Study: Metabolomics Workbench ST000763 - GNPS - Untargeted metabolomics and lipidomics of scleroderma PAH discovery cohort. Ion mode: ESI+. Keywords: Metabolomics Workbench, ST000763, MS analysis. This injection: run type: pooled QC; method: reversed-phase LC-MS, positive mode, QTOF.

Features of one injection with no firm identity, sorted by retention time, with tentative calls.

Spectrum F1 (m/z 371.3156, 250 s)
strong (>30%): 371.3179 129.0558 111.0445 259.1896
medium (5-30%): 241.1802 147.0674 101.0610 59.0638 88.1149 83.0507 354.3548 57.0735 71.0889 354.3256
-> Ion formula C22H43O4+; adduct and structure open. Likely class: Fatty Acyls. This scan alone may not settle the call.
Peaks:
  101.0610: C5H9O2+
  111.0445: C6H7O2+
  129.0558: C6H9O3+
  241.1802: C14H25O3+
  371.3179: C22H43O4+ (precursor)

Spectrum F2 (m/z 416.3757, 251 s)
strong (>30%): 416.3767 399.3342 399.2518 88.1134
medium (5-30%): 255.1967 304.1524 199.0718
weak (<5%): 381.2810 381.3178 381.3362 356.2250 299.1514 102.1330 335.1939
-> Ion formula probably C24H50NO4+. This scan alone may not settle the call.

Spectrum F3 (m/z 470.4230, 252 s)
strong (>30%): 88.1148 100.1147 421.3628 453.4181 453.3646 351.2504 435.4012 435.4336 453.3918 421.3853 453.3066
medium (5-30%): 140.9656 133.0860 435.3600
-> Ion formula probably C28H56NO4+. This scan alone may not settle the call.
